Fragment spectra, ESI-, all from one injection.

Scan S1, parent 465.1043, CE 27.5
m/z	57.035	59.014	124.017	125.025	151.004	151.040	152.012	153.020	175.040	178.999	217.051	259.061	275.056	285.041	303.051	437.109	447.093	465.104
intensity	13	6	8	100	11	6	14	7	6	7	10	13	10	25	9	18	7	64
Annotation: [M-H]- of C21H22O12; probably O=C1c2c(O)cc(O)cc2OC(c2ccc(O)c(OC3OC(CO)C(O)C(O)C3O)c2)C1O or a near isomer. Class: Flavonoids. (p = 0.71).
Peak formulas, by exact mass: m/z 57.035 C3H5O-; m/z 59.014 C2H3O2-; m/z 125.025 C6H5O3-; m/z 151.040 C8H7O3-; m/z 152.012 C7H4O4-•; m/z 153.020 C7H5O4-; m/z 175.040 C10H7O3-; m/z 217.051 C12H9O4-; m/z 259.061 C14H11O5-; m/z 275.056 C14H11O6-; m/z 285.041 C15H9O6-; m/z 303.051 C15H11O7-; m/z 437.109 C20H21O11- (CO lost); m/z 447.093 C21H19O11- (H2O lost); m/z 465.104 precursor

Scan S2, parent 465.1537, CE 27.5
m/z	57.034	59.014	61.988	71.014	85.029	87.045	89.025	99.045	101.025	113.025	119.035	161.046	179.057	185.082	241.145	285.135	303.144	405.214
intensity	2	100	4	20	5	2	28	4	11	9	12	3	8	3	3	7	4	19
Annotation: Ion C20H30ClO10-, likely [M+Cl]- of C20H30O10; structure open. (p = 0.89).
Peak formulas, by exact mass: m/z 59.014 C2H3O2-; m/z 71.014 C3H3O2-; m/z 85.029 C4H5O2-; m/z 89.025 C3H5O3-; m/z 99.045 C5H7O2-; m/z 101.025 C4H5O3-; m/z 113.025 C5H5O3-; m/z 119.035 C4H7O4-; m/z 179.057 C6H11O6-; m/z 285.135 C14H21O6-
Possible structures for C20H30O10 [M+Cl]- (probability): 21% CC(C=CC(=O)O)=CC=CCC(OC1OC(CO)C(O)C(O)C1O)C(C)CC(=O)O; 79% not listed

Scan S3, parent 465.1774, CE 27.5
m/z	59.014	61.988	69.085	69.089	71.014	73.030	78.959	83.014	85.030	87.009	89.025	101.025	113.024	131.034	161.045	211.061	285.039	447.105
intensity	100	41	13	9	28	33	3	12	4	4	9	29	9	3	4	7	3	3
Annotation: Best ion formula, uncertain: C23H29O10-. (p = 0.81).
Peak formulas, by exact mass: m/z 59.014 C2H3O2-; m/z 71.014 C3H3O2-; m/z 73.030 C3H5O2-; m/z 83.014 C4H3O2-; m/z 89.025 C3H5O3-; m/z 101.025 C4H5O3-; m/z 113.024 C5H5O3-; m/z 211.061 C10H11O5-

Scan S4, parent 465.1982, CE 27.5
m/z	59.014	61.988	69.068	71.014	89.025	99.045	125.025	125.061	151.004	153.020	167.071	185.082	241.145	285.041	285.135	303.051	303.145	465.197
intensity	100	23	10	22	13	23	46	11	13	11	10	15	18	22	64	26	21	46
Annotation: Best ion formula, uncertain: C20H33O12-. (p = 0.88).
Peak formulas, by exact mass: m/z 59.014 C2H3O2-; m/z 71.014 C3H3O2-; m/z 89.025 C3H5O3-; m/z 99.045 C5H7O2-; m/z 125.025 C6H5O3-; m/z 125.061 C7H9O2-; m/z 153.020 C7H5O4-; m/z 167.071 C9H11O3-; m/z 185.082 C9H13O4-; m/z 241.145 C13H21O4-; m/z 285.135 C14H21O6-; m/z 303.145 C14H23O7-; m/z 465.197 precursor

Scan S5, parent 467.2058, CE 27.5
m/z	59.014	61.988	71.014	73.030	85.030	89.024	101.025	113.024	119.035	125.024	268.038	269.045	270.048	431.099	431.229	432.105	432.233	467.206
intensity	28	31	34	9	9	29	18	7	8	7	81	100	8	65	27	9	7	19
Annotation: Losses from the precursor: HCl to 431.229. By mass alone: 119.035 C4H7O4-, 101.025 C4H5O3-, 89.024 C3H5O3-, 85.030 C4H5O2-, 73.030 C3H5O2-, 71.014 C3H3O2-, 59.014 C2H3O2-. Commonly read as 89.024 (lactate), though other structures fit.

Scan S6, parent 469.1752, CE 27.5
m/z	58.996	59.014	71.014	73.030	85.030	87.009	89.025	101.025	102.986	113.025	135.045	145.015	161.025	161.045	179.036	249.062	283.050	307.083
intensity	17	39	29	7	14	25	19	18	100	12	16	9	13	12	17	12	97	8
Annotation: Ranked ion formulas (unconfirmed): C19H33O11S-, score 0.64. Under C19H33O11S-: assigned ions: 283.050 C9H15O8S-, 249.062 C9H13O8-, 179.036 C9H7O4-, 161.045 C6H9O5-, 161.025 C9H5O3-, 145.015 C5H5O5-, 135.045 C8H7O2-, 113.025 C5H5O3-, 102.986 C3H3O2S-, 101.025 C4H5O3-, 89.025 C3H5O3-, 87.009 C3H3O3-, 85.030 C4H5O2-, 73.030 C3H5O2-, 71.014 C3H3O2-, 59.014 C2H3O2-, 58.996 C2H3S-.

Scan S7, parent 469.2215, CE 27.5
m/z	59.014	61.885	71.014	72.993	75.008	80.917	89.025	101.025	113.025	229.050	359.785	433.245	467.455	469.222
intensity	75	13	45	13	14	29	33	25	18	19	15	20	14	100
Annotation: Losses from the precursor: HCl to 433.245. By mass alone: 113.025 C5H5O3-, 101.025 C4H5O3-, 89.025 C3H5O3-, 75.008 C2H3O3-, 72.993 C2HO3-, 71.014 C3H3O2-, 59.014 C2H3O2-. Commonly read as 113.025 (hexuronic acid or hexose fragment), 89.025 (lactate), though other structures fit.

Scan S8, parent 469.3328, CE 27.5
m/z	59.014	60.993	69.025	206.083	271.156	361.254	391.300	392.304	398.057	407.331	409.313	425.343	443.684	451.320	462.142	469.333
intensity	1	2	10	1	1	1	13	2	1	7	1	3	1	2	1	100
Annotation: Ion formula C30H45O4-; adduct and structure open.

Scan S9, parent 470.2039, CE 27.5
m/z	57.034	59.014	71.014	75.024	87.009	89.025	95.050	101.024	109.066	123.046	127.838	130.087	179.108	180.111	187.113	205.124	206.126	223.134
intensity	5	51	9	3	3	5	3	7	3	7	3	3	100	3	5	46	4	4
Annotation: Ranked ion formulas (unconfirmed): C22H32NO10-, score 0.88. If right, neutral C22H33NO10, [M-H]-. Under C22H32NO10-: main product ions: 205.124 C13H17O2-, 187.113 C13H15O-, 179.108 C11H15O2-, 123.046 C7H7O2-, 101.024 C4H5O3-, 89.025 C3H5O3-, 71.014 C3H3O2-, 59.014 C2H3O2-, 57.034 C3H5O-.

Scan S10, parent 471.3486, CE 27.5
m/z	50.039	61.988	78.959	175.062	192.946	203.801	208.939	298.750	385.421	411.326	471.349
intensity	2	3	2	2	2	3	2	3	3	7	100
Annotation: Best ion formula, uncertain: C30H47O4-.

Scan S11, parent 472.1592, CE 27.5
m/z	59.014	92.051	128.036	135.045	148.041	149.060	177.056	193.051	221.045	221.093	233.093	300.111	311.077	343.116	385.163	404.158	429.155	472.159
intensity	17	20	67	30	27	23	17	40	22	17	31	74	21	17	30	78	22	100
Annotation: Losses from the precursor: HNCO to 429.155. By mass alone: 128.036 C5H6NO3-, 92.051 C6H6N-, 59.014 C2H3O2-.

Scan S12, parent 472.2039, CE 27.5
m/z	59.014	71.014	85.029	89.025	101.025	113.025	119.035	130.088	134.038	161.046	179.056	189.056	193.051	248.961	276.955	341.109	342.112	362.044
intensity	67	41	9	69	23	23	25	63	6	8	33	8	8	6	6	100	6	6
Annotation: By mass alone: 161.046 C6H9O5-, 130.088 C6H12NO2-, 119.035 C4H7O4-, 113.025 C5H5O3-, 101.025 C4H5O3-, 89.025 C3H5O3-, 85.029 C4H5O2-, 71.014 C3H3O2-, 59.014 C2H3O2-. Commonly read as 113.025 (hexuronic acid or hexose fragment), 89.025 (lactate), though other structures fit.

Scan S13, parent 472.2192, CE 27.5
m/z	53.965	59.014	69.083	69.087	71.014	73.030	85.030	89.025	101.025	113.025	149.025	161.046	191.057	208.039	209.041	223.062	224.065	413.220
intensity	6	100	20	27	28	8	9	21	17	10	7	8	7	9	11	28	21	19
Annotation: Best ion formula, uncertain: C22H34NO10-. (p = 0.70).
Peak formulas, by exact mass: m/z 59.014 C2H3O2-; m/z 71.014 C3H3O2-; m/z 73.030 C3H5O2-; m/z 85.030 C4H5O2-; m/z 89.025 C3H5O3-; m/z 101.025 C4H5O3-; m/z 113.025 C5H5O3-; m/z 149.025 C8H5O3-; m/z 161.046 C6H9O5-; m/z 191.057 C7H11O6-; m/z 223.062 C11H11O5-; m/z 413.220 C21H33O8- (CHNO2 lost)

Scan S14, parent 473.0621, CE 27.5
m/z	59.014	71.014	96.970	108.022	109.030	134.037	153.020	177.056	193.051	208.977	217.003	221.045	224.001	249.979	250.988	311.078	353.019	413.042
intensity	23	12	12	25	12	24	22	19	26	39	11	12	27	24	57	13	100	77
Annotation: Losses from the precursor: C2H4O2 to 413.042. By mass alone: 109.030 C6H5O2-, 71.014 C3H3O2-, 59.014 C2H3O2-.

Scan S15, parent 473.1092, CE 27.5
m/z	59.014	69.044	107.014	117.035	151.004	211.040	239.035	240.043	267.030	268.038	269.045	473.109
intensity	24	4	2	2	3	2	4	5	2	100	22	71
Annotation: [M-H]- of C23H22O11; probably Apigenin 7-O-(6''-O-acetylglucoside), CC(=O)OCC1OC(Oc2cc(O)c3c(=O)cc(-c4ccc(O)cc4)oc3c2)C(O)C(O)C1O or a near isomer. Class: Flavonoids. (p = 0.82).
Peak formulas, by exact mass: m/z 59.014 C2H3O2-; m/z 268.038 C15H8O5-•; m/z 473.109 precursor
Possible structures for C23H22O11 [M-H]- (probability): 9% CC(=O)OCC1OC(Oc2ccc(-c3cc(=O)c4c(O)cc(O)cc4o3)cc2)C(O)C(O)C1O (in silico); 8% Apigenin 7-O-(6''-O-acetylglucoside), CC(=O)OCC1OC(Oc2cc(O)c3c(=O)cc(-c4ccc(O)cc4)oc3c2)C(O)C(O)C1O; 83% not listed

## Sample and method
Source given for the study: Platycodon grandiflorus
Mass spectrometer: Q Exactive
Study: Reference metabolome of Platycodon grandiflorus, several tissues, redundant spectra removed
